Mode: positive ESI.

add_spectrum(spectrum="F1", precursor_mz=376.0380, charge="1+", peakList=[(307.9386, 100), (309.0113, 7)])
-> Tentative composition C15H17Cl3N3O2+. A better scan would help confirm this. Much of the strong signal is not assigned to this ion. Retention 11.6 min. Collision energy 35.

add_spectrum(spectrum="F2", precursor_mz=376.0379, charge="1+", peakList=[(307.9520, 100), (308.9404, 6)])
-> Tentative composition C15H17Cl3N3O2+. A better scan would help confirm this. Much of the strong signal is not assigned to this ion. Retention 11.7 min. Collision energy 35.

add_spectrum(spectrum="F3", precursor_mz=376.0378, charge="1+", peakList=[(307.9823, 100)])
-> Tentative composition C15H17Cl3N3O2+. A better scan would help confirm this. Retention 11.7 min. Collision energy 35.

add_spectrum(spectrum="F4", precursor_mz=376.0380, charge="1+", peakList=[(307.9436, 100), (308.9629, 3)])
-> Tentative composition C15H17Cl3N3O2+. A better scan would help confirm this. Much of the strong signal is not assigned to this ion. Retention 11.7 min. Collision energy 35.

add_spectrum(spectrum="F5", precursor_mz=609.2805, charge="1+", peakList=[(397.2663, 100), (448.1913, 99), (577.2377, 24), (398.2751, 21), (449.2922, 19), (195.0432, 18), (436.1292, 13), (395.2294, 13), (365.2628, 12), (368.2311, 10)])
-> Tentatively Reserpine, COC(=O)C1C2CC3c4[nH]c5cc(OC)ccc5c4CCN3CC2CC(OC(=O)c2cc(OC)c(OC)c(OC)c2)C1OC (C33H40N2O9, [M+H]+). A better scan would help confirm this. Retention 11.8 min. Collision energy 35.
Assigned peaks: 195.0432 = C13H7O2+; 448.1913 = C30H26NO3+
Ranked candidates for C33H40N2O9 [M+H]+: Reserpine, COC(=O)C1C2CC3c4[nH]c5cc(OC)ccc5c4CCN3CC2CC(OC(=O)c2cc(OC)c(OC)c(OC)c2)C1OC, p=0.51; Methoserpidine, COC(=O)C1C2CC3c4[nH]c5ccc(OC)cc5c4CCN3CC2CC(OC(=O)c2cc(OC)c(OC)c(OC)c2)C1OC, p=0.16; none of these, p=0.33

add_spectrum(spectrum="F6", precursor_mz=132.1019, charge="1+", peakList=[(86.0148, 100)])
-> Tentative composition C6H14NO2+. A better scan would help confirm this. Much of the strong signal is not assigned to this ion. Retention 11.8 min. Collision energy 35.

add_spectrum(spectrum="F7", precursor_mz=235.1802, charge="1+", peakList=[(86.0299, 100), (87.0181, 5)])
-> Tentative composition C14H23N2O+. Much of the strong signal is not assigned to this ion. Retention 11.8 min. Collision energy 35.

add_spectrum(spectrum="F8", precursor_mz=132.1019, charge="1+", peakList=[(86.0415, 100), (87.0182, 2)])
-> Tentative composition C6H14NO2+. Much of the strong signal is not assigned to this ion. Retention 11.8 min. Collision energy 35.

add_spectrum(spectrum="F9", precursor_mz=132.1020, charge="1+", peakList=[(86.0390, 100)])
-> Tentative composition C6H14NO2+. A better scan would help confirm this. Much of the strong signal is not assigned to this ion. Retention 11.8 min. Collision energy 35.

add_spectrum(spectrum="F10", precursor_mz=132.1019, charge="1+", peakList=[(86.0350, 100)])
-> Tentative composition C6H14NO2+. A better scan would help confirm this. Retention 11.9 min. Collision energy 35.

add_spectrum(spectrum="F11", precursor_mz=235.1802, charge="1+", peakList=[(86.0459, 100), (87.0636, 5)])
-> Tentative composition C14H23N2O+. Much of the strong signal is not assigned to this ion. Retention 11.9 min. Collision energy 35.

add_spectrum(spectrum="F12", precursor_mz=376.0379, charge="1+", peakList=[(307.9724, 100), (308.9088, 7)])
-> Tentative composition C15H17Cl3N3O2+. Much of the strong signal is not assigned to this ion. Retention 11.9 min. Collision energy 35.

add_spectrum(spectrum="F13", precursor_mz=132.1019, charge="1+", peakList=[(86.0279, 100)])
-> Tentative composition C6H14NO2+. A better scan would help confirm this. Much of the strong signal is not assigned to this ion. Retention 11.9 min. Collision energy 35.

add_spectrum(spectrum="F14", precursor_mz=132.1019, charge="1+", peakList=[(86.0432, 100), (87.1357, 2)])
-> Tentative composition C6H14NO2+. A better scan would help confirm this. Much of the strong signal is not assigned to this ion. Retention 11.9 min. Collision energy 35.

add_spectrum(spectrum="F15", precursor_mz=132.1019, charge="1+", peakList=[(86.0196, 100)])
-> Tentative composition C6H14NO2+. Much of the strong signal is not assigned to this ion. Retention 11.9 min. Collision energy 35.

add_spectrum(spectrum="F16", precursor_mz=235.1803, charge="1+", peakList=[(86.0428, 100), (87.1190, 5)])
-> Tentative composition C14H23N2O+. Much of the strong signal is not assigned to this ion. Retention 11.9 min. Collision energy 35.

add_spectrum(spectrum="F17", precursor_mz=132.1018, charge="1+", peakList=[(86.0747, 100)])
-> Ion formula C6H14NO2+; adduct and structure open. A better scan would help confirm this. Much of the strong signal is not assigned to this ion. Retention 12.0 min. Collision energy 35.

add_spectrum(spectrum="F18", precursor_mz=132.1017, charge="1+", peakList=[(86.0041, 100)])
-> Tentative composition C6H14NO2+. A better scan would help confirm this. Much of the strong signal is not assigned to this ion. Retention 12.0 min. Collision energy 35.

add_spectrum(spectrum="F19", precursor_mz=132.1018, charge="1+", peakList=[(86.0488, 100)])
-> Tentative composition C6H14NO2+. A better scan would help confirm this. Much of the strong signal is not assigned to this ion. Retention 12.0 min. Collision energy 35.

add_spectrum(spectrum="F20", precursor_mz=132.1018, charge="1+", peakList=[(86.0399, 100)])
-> Tentative composition C6H14NO2+. Much of the strong signal is not assigned to this ion. Retention 12.0 min. Collision energy 35.

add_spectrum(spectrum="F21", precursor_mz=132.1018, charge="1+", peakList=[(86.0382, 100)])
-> Tentative composition C6H14NO2+. A better scan would help confirm this. Much of the strong signal is not assigned to this ion. Retention 12.1 min. Collision energy 35.

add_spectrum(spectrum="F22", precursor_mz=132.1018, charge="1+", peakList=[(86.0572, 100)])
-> Tentative composition C6H14NO2+. Much of the strong signal is not assigned to this ion. Retention 12.1 min. Collision energy 35.

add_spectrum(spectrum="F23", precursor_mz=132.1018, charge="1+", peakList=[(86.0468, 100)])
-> Ion formula C6H14NO2+; adduct and structure open. Much of the strong signal is not assigned to this ion. Retention 12.1 min. Collision energy 35.

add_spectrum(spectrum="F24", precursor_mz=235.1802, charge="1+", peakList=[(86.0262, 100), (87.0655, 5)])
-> Tentative composition C14H23N2O+. Much of the strong signal is not assigned to this ion. Retention 12.1 min. Collision energy 35.

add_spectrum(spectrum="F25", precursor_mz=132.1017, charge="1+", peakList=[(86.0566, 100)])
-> Ion formula C6H14NO2+; adduct and structure open. A better scan would help confirm this. Much of the strong signal is not assigned to this ion. Retention 12.1 min. Collision energy 35.

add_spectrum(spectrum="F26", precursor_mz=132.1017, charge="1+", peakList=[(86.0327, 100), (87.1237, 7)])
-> Tentative composition C6H14NO2+. A better scan would help confirm this. Much of the strong signal is not assigned to this ion. Retention 12.2 min. Collision energy 35.

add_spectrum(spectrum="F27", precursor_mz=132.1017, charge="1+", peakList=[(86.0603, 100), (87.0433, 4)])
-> Tentative composition C6H14NO2+. Retention 12.2 min. Collision energy 35.
Assigned peaks: 86.0603 = C4H8NO+ (loss of C2H6O)

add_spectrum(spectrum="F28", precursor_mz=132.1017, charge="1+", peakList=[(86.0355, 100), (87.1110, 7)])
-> Tentative composition C6H14NO2+. Retention 12.2 min. Collision energy 35.

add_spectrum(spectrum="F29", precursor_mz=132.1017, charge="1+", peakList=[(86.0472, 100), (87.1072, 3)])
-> Tentative composition C6H14NO2+. Much of the strong signal is not assigned to this ion. Retention 12.2 min. Collision energy 35.

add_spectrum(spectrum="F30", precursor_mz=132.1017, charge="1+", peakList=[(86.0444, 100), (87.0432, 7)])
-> Tentative composition C6H14NO2+. Much of the strong signal is not assigned to this ion. Retention 12.2 min. Collision energy 35.

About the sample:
Organism listed for the study: Cucurbita maxima
Acquired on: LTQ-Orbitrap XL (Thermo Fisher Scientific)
Run details: treatment: boiled; isolate: KDRI2022_SE67_CM0001; tissue: fruit; organism: Cucurbita maxima
Data set: LC-MS analysis of boiled squash
Accession: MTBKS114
